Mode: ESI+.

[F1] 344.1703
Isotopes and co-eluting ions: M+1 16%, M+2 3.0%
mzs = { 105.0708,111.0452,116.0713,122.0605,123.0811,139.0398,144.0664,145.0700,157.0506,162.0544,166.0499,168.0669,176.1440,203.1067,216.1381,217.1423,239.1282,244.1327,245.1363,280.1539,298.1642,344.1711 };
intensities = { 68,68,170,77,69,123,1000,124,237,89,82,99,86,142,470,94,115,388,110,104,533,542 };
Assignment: Neutral losses: CH2O2 to 298.1642, CH2O2 + H2O to 280.1539. Fragment formulas: 298.1642 C15H24NO5+, 144.0664 C6H10NO3+. Tentative composition C16H26NO7+. RT = 176 s Collision energy 15.

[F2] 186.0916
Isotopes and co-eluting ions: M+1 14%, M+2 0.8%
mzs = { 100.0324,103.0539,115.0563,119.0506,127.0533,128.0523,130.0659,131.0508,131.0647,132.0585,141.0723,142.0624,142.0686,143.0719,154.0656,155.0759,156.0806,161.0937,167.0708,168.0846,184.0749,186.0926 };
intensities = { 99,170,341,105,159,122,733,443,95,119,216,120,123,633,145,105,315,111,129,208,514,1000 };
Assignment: Neutral losses: CH2O to 156.0806, CH4O to 154.0656. Candidate ion formulas, none certain: C12H12NO+ 0.95. If right, neutral C12H11NO, [M+H]+. If C12H12NO+: assigned ions: 156.0806 C11H10N+, 130.0659 C9H8N+, 103.0539 C8H7+. RT = 206 s Collision energy 15.

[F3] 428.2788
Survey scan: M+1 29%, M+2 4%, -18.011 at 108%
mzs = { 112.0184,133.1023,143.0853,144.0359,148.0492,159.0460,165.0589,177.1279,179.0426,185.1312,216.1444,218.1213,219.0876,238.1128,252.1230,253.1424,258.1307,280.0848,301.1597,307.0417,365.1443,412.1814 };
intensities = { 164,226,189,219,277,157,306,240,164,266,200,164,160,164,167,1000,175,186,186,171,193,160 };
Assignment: Small ions: 133.1023 C10H13+. RT = 223 s Collision energy 15.

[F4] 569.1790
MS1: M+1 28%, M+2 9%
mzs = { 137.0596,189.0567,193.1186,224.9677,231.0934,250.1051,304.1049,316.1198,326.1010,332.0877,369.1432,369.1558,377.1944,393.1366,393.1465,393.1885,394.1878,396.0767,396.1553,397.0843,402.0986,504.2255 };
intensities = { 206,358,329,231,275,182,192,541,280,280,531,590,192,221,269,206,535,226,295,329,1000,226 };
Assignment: Neutral losses: C6H8O6 to 393.1465. RT = 244 s Collision energy 15.

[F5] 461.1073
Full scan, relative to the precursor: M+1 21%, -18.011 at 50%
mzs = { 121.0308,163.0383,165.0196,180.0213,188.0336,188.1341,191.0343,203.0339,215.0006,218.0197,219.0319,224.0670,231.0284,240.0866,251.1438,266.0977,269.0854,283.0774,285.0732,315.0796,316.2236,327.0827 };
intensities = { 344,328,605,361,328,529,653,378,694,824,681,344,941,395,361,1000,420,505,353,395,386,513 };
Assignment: Neutral losses: C6H8O6 to 285.0732. Peaks explained: 231.0284 C12H7O5+, 191.0343 C10H7O4+, 165.0196 C8H5O4+. Tentative composition C22H21O11+. RT = 300 s Collision energy 15.

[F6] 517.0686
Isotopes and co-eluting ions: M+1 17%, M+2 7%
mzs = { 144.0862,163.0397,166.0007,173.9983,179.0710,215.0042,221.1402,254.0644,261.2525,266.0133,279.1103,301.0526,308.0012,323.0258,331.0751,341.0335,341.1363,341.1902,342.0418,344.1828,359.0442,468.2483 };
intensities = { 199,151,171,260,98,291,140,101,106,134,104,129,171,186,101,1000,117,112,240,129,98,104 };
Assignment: No annotation. RT = 301 s Collision energy 15.

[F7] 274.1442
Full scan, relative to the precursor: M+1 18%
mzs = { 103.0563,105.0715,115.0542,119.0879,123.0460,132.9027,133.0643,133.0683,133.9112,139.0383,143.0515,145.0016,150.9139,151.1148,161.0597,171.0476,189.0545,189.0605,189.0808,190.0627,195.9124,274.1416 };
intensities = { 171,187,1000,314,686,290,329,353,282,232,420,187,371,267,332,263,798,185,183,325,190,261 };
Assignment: Ion formula C16H20NO3+; adduct and structure open. Much of the strong signal is not assigned to this ion. RT = 304 s Collision energy 15.

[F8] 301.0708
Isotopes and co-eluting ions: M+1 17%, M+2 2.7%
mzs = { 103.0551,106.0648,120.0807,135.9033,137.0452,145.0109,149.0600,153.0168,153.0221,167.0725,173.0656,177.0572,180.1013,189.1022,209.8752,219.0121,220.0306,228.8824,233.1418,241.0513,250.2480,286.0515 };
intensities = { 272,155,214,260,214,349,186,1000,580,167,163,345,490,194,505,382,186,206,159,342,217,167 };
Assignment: Neutral losses: C2H4O2 to 241.0513. Small ions: 120.0807 C8H10N+, 103.0551 C8H7+. RT = 312 s Collision energy 15.

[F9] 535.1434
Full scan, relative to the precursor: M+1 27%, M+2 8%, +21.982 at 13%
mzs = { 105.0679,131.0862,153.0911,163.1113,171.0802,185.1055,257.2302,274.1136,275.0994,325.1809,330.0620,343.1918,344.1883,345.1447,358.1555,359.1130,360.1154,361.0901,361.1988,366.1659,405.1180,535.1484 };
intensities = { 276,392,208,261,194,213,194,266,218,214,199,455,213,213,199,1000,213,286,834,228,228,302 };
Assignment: Neutral losses: C6H8O6 to 359.1130. Small ions: 131.0862 C10H11+. RT = 337 s Collision energy 15.

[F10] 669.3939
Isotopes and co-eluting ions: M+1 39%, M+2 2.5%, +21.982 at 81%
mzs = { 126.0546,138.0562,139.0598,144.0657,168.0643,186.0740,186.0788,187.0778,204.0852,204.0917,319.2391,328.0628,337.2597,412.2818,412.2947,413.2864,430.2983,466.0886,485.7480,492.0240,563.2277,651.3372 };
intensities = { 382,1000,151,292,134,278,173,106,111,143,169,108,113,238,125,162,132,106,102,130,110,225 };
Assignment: Small ions: 144.0657 C6H10NO3+, 138.0562 C7H8NO2+. RT = 340 s Collision energy 15.

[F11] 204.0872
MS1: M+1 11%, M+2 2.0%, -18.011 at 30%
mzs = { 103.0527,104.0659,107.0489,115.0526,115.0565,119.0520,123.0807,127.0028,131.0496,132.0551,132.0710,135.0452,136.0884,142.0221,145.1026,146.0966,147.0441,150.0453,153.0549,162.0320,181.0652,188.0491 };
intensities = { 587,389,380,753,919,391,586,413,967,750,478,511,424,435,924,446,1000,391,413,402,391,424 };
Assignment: No confident match or formula. RT = 349 s Collision energy 15.

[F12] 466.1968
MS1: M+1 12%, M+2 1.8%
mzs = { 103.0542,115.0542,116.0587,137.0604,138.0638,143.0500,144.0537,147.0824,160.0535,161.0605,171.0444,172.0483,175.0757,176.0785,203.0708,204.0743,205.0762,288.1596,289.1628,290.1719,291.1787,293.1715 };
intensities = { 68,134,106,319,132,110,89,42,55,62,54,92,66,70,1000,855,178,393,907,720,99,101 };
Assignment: Small ions: 115.0542 C9H7+, 103.0542 C8H7+. Candidate ion formulas, none certain: C25H28N3O6+ 0.13. RT = 370 s Collision energy 15.

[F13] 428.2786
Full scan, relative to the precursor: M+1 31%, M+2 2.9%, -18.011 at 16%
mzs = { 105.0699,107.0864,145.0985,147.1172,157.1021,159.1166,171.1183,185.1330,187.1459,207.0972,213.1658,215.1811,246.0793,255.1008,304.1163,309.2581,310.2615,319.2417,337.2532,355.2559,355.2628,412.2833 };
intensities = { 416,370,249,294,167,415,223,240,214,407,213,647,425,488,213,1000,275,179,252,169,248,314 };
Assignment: Tentative composition C26H38NO4+. This ion alone may not settle the call. RT = 403 s Collision energy 15.

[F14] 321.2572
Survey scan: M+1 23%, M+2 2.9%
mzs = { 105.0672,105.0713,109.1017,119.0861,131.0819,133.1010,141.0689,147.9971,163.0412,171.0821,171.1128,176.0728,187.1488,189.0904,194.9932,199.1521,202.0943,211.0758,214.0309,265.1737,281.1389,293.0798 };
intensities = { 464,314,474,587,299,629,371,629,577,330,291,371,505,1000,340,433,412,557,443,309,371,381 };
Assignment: Ion formula C24H33+; adduct and structure open. May be an in-source fragment. Much of the strong signal is not assigned to this ion. RT = 433 s Collision energy 15.

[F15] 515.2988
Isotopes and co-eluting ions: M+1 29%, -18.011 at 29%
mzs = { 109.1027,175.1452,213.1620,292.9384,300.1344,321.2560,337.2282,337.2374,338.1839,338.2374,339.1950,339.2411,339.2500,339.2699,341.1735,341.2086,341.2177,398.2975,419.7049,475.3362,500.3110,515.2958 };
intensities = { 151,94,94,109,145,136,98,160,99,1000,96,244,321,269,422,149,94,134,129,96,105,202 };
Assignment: Neutral losses: C6H8O6 to 339.2699. RT = 439 s Collision energy 15.

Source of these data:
Instrument: Waters SYNAPT G2-S
